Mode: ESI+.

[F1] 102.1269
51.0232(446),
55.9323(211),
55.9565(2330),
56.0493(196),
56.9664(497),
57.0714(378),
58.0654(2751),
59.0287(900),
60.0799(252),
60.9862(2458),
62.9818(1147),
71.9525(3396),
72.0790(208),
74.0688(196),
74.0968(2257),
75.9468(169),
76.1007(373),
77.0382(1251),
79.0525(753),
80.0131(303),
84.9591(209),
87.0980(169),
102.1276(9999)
Likely formula C6H15N ([M+H]+, ion C6H16N+). Eluted at 353 s.

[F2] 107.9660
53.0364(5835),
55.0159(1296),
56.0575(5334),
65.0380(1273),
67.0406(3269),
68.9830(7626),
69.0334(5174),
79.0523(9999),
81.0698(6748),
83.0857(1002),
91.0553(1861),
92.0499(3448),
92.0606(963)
Unassigned. Eluted at 440 s.

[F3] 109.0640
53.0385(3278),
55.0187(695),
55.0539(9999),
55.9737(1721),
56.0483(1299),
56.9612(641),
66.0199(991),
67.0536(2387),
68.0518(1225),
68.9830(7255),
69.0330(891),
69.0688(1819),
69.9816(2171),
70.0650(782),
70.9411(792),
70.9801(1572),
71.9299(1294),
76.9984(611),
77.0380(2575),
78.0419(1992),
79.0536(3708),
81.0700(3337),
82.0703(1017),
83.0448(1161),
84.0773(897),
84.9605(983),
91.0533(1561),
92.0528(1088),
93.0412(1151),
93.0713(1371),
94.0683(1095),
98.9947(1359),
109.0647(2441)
Likely formula C7H8O ([M+H]+, ion C7H9O+). Estimated probability 0.72. Eluted at 490 s.
Annotated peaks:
- 53.0385 = C4H5+ (C3H4O lost)
- 55.0187 = C3H3O+ (C4H6 lost)
- 55.0539 = C4H7+ (C3H2O lost)
- 67.0536 = C5H7+ (C2H2O lost)
- 69.0330 = C4H5O+ (C3H4 lost)
- 77.0380 = C6H5+ (CH4O lost)
- 79.0536 = C6H7+ (CH2O lost)
- 81.0700 = C6H9+ (CO lost)
- 91.0533 = C7H7+ (H2O lost)
- 109.0647 = C7H9O+ (precursor)

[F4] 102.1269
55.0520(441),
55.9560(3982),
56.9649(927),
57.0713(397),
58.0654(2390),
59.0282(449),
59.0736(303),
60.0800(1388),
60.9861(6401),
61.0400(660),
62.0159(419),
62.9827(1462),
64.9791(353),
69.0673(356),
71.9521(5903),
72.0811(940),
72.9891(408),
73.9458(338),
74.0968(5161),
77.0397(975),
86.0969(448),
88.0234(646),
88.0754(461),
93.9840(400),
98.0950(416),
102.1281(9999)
Likely formula C6H15N ([M+H]+, ion C6H16N+). Eluted at 221 s.

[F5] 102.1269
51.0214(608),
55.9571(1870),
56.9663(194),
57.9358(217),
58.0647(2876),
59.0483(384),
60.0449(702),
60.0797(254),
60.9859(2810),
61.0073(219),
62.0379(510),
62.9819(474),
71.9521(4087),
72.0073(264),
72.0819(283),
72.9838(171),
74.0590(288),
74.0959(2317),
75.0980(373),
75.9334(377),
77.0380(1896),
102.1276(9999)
Likely formula C6H15N ([M+H]+, ion C6H16N+). Eluted at 321 s.

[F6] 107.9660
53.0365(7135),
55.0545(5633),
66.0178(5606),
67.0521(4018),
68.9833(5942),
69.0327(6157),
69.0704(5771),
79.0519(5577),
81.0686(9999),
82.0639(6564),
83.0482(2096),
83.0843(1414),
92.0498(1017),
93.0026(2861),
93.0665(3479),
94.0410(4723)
Unassigned. Eluted at 403 s.

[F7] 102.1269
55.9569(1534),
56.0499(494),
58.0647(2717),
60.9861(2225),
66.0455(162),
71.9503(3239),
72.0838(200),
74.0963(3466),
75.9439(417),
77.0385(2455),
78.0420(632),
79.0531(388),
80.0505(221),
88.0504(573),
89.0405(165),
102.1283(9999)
Likely formula C6H15N ([M+H]+, ion C6H16N+). Eluted at 493 s.

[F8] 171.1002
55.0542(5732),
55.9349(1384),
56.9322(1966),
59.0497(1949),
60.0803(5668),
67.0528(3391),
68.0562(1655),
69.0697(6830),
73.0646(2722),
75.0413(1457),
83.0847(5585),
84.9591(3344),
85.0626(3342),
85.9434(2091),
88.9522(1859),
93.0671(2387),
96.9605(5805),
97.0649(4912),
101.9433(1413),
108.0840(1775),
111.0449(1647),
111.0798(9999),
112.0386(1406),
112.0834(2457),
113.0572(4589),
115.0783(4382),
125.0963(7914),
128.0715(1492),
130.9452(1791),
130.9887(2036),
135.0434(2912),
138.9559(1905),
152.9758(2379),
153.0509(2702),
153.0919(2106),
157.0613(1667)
By mass alone: 128.0715 C6H10NO2+, 125.0963 C8H13O+, 112.0386 C5H6NO2+, 111.0449 C6H7O2+, 97.0649 C6H9O+, 83.0847 C6H11+, 69.0697 C5H9+, 60.0803 C3H10N+, 59.0497 C3H7O+, 55.0542 C4H7+. Eluted at 454 s.

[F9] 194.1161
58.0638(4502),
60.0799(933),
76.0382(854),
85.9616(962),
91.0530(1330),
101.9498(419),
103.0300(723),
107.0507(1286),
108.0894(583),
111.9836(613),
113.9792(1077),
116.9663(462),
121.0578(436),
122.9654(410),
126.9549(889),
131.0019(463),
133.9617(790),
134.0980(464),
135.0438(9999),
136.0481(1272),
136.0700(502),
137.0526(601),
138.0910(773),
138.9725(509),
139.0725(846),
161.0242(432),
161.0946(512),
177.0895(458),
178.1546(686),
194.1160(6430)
By mass alone: 76.0382 C2H6NO2+, 60.0799 C3H10N+. Eluted at 426 s.

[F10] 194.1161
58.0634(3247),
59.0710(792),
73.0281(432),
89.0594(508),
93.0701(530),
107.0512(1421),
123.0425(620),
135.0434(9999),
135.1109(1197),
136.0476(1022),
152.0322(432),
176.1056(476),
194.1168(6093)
By mass alone: 93.0701 C7H9+, 89.0594 C4H9O2+. Eluted at 319 s.

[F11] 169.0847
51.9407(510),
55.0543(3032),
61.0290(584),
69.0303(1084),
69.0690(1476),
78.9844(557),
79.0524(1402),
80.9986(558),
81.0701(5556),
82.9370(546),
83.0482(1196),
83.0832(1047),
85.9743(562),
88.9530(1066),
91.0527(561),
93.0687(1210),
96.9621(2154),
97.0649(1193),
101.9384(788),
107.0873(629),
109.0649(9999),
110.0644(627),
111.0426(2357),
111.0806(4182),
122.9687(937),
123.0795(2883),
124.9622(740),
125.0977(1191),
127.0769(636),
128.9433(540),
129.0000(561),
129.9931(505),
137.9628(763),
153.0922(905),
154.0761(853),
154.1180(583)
Precursor loses CH2O2 to 123.0795, C3H2O3 to 83.0832. By mass alone: 111.0806 C7H11O+, 109.0649 C7H9O+, 97.0649 C6H9O+, 81.0701 C6H9+, 69.0690 C5H9+, 61.0290 C2H5O2+, 55.0543 C4H7+. Eluted at 441 s.

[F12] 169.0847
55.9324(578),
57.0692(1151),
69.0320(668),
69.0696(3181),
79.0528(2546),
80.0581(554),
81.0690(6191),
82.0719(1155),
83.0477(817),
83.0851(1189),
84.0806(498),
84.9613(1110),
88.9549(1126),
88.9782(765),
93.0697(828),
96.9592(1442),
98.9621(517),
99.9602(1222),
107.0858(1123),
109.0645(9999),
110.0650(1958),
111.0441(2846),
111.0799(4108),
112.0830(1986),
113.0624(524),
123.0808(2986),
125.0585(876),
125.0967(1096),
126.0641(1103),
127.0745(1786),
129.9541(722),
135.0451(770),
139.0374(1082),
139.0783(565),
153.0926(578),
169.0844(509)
Precursor loses C2H2O to 127.0745. By mass alone: 125.0967 C8H13O+, 123.0808 C8H11O+, 107.0858 C8H11+, 93.0697 C7H9+, 83.0851 C6H11+, 81.0690 C6H9+, 69.0696 C5H9+, 57.0692 C4H9+. Eluted at 478 s.

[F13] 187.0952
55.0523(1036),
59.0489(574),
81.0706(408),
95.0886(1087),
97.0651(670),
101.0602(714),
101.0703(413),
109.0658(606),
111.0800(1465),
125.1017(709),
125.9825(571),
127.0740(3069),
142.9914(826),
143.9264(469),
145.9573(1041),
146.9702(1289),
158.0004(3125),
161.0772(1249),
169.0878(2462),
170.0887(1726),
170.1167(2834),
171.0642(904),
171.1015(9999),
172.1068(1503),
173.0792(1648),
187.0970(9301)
Precursor loses C2H4O2 to 127.0740, C5H8O4 to 55.0523. By mass alone: 101.0602 C5H9O2+, 97.0651 C6H9O+, 59.0489 C3H7O+. Eluted at 492 s.

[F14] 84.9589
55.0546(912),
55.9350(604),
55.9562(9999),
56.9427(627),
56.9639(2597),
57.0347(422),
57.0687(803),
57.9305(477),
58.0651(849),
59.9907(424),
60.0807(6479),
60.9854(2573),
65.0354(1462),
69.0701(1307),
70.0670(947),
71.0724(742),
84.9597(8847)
Likely inorganic or metal-containing ion. Estimated probability 0.80. Eluted at 480 s.

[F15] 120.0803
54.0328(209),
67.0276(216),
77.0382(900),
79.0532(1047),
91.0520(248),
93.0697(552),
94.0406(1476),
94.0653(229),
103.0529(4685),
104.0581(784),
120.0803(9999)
The ion is C8H10N+. This scan alone may not settle the call. Eluted at 238 s.

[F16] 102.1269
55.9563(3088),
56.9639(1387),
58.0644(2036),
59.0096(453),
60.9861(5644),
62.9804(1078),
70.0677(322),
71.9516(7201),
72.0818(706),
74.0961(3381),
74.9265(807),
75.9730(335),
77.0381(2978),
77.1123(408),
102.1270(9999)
Likely formula C6H15N ([M+H]+, ion C6H16N+). Eluted at 255 s.

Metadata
Source given for the study: Homo sapiens
Instrument: 6545 Q-TOF LC/MS
Study: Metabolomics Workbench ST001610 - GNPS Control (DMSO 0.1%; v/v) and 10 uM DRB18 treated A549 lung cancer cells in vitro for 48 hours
